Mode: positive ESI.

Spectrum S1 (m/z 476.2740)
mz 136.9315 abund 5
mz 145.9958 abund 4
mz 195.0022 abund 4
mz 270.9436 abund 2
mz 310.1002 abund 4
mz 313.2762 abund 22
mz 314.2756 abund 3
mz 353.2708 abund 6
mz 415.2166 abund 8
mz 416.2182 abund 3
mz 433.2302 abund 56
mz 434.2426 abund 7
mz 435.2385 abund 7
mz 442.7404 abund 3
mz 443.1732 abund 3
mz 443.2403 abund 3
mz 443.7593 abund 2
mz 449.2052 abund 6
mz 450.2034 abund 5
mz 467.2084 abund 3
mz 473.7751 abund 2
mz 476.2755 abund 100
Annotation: Tentatively the lipid LPE 16:0 (C21H44NO7P, [M+Na]+). Retention time: 4.4 min.

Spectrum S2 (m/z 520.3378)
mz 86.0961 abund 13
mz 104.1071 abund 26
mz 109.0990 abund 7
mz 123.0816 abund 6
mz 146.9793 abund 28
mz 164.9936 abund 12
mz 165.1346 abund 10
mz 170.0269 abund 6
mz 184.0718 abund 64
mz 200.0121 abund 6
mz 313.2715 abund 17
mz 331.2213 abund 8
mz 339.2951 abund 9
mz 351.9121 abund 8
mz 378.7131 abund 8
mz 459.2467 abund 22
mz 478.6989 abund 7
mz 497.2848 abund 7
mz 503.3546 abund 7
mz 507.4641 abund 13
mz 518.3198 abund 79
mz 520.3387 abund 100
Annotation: Ion formula probably C26H51NO7P+. Retention time: 4.4 min.

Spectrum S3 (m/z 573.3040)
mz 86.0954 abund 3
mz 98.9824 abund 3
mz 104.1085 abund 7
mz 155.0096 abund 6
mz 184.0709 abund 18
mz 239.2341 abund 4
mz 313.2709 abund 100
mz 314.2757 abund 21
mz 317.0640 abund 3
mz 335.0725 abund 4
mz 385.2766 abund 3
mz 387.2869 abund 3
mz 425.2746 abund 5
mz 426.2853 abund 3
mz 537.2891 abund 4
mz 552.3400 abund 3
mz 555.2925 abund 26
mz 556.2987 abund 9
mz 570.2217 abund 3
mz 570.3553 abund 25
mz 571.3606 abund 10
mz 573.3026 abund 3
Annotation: Tentatively the lipid LPI 16:0 (C25H49O12P, [M+H]+). This scan alone may not settle the call. Retention time: 4.4 min.
Annotated peaks: 573.3026 = precursor | 555.2925 = C25H48O11P+ loss of H2O | 425.2746 = C20H41O9+ | 335.0725 = C9H20O11P+ | 313.2709 = C19H37O3+ | 155.0096 = C3H8O5P+

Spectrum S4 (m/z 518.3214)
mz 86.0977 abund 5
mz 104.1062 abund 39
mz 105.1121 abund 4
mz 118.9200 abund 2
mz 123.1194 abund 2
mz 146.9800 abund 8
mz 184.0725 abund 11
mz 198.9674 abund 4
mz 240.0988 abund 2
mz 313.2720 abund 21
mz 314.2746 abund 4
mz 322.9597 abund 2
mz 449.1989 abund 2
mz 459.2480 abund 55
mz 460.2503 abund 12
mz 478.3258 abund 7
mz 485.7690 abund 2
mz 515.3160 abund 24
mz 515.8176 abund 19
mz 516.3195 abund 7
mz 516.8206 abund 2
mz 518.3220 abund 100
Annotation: Probably LPC 16:0, C24H50NO7P, as [M+Na]+. Retention time: 4.4 min.
Annotated peaks: 518.3220 = precursor | 459.2480 = C21H41NaO7P+ loss of C3H9N | 313.2720 = C19H37O3+ | 104.1062 = C5H14NO+

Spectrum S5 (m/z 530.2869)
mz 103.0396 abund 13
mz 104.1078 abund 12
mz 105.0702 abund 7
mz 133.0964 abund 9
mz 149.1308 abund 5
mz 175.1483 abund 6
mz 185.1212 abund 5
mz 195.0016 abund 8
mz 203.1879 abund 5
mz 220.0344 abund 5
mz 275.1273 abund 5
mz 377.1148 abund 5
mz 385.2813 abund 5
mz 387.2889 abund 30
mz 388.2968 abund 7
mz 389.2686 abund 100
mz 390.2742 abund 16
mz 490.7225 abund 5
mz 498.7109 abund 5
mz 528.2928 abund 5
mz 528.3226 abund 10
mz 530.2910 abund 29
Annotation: Ion formula probably C26H45NO8P+. Retention time: 4.4 min.
Annotated peaks: 530.2910 = precursor | 389.2686 = C24H37O4+ | 387.2889 = C25H39O3+ | 275.1273 = C16H19O4+ | 175.1483 = C13H19+ | 105.0702 = C8H9+

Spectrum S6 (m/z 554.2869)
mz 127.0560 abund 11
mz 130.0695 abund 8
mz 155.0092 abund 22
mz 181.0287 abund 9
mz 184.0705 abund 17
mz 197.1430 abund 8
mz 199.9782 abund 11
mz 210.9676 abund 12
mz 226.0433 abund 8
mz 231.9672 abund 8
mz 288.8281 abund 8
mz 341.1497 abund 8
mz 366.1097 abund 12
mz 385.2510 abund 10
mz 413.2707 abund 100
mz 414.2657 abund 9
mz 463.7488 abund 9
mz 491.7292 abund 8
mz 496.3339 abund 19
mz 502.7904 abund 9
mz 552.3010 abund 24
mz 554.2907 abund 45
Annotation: Ion formula probably C28H45NO8P+. This ion alone may not settle the call. Retention time: 4.4 min.

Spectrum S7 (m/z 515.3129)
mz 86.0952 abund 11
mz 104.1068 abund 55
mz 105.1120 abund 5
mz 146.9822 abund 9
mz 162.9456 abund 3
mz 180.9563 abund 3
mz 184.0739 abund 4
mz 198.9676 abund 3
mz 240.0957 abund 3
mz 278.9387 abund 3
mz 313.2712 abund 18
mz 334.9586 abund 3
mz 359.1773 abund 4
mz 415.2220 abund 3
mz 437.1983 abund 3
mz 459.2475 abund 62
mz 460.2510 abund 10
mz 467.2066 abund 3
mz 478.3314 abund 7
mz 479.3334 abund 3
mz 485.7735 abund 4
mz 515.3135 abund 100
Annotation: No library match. Formula: undetermined. Mass differences fit C4H8 to 459.2475. Fragments with one fitting formula: 104.1068 C5H14NO+. Retention time: 4.5 min.

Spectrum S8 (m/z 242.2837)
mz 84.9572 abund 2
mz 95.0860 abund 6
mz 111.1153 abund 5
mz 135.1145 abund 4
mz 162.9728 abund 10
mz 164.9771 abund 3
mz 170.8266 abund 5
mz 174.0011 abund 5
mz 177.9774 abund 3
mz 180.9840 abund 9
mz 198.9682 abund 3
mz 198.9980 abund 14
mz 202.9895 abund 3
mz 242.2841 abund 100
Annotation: Ion formula probably C16H36N+. Retention time: 4.6 min.

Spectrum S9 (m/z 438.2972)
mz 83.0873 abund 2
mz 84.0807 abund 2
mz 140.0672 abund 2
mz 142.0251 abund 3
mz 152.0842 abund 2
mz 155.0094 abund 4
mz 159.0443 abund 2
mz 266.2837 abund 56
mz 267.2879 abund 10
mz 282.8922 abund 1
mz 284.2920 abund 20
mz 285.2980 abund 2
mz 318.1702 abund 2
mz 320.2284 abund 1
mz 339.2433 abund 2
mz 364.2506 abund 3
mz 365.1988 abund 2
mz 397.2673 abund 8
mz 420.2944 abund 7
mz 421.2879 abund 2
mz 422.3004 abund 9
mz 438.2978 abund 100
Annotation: Tentatively the lipid LPE O-16:1 (C21H44NO6P, [M+H]+). This scan alone may not settle the call. Retention time: 4.6 min.
Annotated peaks: 438.2978 = precursor | 266.2837 = C18H36N+ | 155.0094 = C3H8O5P+ | 142.0251 = C2H9NO4P+

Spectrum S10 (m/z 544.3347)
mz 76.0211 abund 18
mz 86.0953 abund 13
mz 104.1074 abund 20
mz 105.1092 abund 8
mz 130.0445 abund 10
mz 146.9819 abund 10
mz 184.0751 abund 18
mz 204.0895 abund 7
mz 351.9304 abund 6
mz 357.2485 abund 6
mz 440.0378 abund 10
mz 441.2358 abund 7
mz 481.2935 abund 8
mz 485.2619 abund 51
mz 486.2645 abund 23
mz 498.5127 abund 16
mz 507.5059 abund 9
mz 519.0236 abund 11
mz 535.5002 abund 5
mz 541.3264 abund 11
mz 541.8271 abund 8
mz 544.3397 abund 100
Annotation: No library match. Formula: undetermined. Mass differences fit C3H9N to 485.2619. Fragments with one fitting formula: 104.1074 C5H14NO+, 86.0953 C5H12N+. Retention time: 4.7 min.

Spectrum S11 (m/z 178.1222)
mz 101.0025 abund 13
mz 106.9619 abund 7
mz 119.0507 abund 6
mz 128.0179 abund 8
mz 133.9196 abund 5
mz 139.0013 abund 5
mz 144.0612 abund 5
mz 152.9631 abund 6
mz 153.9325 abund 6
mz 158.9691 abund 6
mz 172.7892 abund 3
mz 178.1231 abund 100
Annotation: Ion formula probably C11H16NO+. This scan alone may not settle the call. Retention time: 4.8 min.

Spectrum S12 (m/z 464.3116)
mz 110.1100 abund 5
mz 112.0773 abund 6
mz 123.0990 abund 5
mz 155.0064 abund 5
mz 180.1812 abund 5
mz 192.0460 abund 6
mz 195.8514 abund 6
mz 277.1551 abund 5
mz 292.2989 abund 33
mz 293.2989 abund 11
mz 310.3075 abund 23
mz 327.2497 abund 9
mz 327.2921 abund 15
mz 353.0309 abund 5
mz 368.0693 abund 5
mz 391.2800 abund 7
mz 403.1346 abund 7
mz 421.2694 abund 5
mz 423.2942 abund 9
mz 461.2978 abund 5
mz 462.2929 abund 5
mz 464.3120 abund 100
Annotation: Ion formula C23H47NO6P+; adduct and structure open. This scan alone may not settle the call. Retention time: 4.9 min.

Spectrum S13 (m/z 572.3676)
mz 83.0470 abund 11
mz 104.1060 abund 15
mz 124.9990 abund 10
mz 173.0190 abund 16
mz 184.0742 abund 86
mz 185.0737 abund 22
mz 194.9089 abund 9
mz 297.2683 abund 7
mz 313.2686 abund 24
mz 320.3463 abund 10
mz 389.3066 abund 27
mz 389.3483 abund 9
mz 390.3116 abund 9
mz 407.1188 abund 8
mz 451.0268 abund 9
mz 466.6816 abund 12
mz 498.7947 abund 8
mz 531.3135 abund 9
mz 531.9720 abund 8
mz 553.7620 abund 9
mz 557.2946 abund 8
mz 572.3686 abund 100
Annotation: Ion C30H55NO7P+, likely [M+H]+ of C30H54NO7P; structure open. This scan alone may not settle the call. Retention time: 4.9 min.
Annotated peaks: 572.3686 = precursor | 389.3066 = C28H39N+• | 184.0742 = C12H10NO+ | 124.9990 = C2H6O4P+ | 104.1060 = C5H14NO+

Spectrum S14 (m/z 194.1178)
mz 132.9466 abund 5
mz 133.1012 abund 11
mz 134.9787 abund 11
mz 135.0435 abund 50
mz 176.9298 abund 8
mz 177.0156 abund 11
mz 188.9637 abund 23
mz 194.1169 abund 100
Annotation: Ion formula probably C11H16NO2+. Retention time: 4.9 min.
Annotated peaks: 194.1169 = precursor | 135.0435 = C8H7O2+ loss of C3H9N | 133.1012 = C10H13+ loss of CH3NO2

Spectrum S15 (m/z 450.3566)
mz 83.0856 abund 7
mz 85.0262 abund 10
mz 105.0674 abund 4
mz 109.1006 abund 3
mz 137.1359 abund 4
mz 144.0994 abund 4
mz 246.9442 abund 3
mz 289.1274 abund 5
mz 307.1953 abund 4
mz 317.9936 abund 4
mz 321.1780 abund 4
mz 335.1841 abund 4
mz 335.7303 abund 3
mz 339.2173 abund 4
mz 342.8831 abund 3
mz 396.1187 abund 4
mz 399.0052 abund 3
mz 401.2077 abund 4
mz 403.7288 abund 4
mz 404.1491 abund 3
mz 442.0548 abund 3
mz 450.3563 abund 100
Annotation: Ion formula probably C27H48NO4+. Retention time: 4.9 min.

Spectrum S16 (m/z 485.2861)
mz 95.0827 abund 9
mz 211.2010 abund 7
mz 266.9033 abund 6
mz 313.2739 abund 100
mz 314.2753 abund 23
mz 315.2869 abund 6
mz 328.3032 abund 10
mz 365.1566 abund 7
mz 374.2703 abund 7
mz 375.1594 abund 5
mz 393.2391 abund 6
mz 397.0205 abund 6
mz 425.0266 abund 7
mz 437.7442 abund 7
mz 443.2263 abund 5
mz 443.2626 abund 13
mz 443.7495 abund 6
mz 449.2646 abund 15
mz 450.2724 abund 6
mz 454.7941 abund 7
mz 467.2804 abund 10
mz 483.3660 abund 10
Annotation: Probably LPG 16:0, C22H45O9P, as [M+H]+. Retention time: 4.9 min.
Annotated peaks: 449.2646 = C22H42O7P+ loss of 2 H2O | 393.2391 = C19H38O6P+ loss of C3H8O3 | 315.2869 = C19H39O3+ | 313.2739 = C19H37O3+

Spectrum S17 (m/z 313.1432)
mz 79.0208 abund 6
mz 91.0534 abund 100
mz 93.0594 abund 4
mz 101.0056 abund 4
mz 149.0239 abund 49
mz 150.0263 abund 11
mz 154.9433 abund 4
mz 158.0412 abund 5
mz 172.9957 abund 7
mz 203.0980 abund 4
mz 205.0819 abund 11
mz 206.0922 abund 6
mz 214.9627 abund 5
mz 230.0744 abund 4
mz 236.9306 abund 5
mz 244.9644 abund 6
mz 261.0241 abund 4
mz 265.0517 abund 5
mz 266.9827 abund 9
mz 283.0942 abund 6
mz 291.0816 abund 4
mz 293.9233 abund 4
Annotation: Tentatively Benzyl butyl phthalate, CCCCOC(=O)c1ccccc1C(=O)OCc1ccccc1 or a related isomer (C19H20O4, [M+H]+). Likely class: Benzene and substituted derivatives. Retention time: 5.0 min.
Chance of each structure for C19H20O4 [M+H]+: Benzyl butyl phthalate, CCCCOC(=O)c1ccccc1C(=O)OCc1ccccc1, p=58% | not listed, p=42%
Annotated peaks: 283.0942 = C17H15O4+ loss of C2H6 | 91.0534 = C7H7+

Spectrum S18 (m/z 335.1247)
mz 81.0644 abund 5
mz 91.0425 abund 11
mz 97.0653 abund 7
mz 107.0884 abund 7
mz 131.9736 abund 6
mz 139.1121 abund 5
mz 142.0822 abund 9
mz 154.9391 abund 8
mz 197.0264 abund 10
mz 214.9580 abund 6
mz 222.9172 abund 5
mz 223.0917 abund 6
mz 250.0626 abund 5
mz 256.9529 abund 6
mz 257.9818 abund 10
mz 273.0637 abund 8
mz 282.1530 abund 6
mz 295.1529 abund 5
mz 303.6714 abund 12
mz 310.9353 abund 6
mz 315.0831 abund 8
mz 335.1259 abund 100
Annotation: Ion formula C19H20NaO4+; adduct and structure open. This ion alone may not settle the call. Retention time: 5.0 min.

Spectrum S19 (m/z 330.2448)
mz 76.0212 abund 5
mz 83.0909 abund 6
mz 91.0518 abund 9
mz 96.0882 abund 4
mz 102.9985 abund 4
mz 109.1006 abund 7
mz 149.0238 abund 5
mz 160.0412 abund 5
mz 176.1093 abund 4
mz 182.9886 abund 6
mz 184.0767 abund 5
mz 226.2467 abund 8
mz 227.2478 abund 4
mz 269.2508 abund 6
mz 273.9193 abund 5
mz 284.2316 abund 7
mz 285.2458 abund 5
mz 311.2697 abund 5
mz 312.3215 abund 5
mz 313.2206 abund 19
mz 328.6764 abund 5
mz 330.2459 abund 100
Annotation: Ion formula probably C18H36NO2S+. This scan alone may not settle the call. Retention time: 5.1 min.

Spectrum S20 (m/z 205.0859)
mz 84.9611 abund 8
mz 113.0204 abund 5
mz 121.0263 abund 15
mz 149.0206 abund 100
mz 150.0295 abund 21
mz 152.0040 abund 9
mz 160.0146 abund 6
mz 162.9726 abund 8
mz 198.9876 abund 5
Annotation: Ion C12H13O3+, likely [M+H]+ of C12H12O3; structure open. Much of the strong signal is not assigned to this ion. Retention time: 5.1 min.

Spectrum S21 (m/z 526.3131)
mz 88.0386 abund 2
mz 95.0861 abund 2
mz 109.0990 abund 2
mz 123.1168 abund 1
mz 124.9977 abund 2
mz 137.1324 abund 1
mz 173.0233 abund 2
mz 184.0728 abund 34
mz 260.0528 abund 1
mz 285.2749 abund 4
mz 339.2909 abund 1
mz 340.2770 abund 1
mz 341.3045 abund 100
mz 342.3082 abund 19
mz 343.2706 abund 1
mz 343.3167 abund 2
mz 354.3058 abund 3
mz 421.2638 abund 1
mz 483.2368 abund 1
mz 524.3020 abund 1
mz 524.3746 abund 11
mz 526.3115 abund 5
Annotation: Tentatively the lipid LPS 18:0 (C24H48NO9P, [M+H]+). This scan alone may not settle the call. Retention time: 5.2 min.
Annotated peaks: 526.3115 = precursor | 341.3045 = C21H41O3+ | 184.0728 = C5H15NO4P+

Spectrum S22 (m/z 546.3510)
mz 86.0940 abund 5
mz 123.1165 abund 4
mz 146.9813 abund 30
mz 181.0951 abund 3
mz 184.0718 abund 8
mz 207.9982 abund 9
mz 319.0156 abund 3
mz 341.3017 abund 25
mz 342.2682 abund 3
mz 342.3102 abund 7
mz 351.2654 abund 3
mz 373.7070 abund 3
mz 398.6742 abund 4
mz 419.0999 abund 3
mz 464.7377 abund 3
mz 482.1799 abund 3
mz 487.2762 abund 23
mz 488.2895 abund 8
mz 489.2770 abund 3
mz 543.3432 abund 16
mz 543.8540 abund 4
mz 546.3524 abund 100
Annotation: Probably LPC 18:0 or its isomer PC O-18:0, C26H54NO7P, as [M+Na]+. Retention time: 5.2 min.

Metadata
Species: Mus musculus
Mass spectrometer: maXis
Study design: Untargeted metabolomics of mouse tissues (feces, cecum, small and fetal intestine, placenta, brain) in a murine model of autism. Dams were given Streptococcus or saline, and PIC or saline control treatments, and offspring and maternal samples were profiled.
Study: CalTech murine model autism study
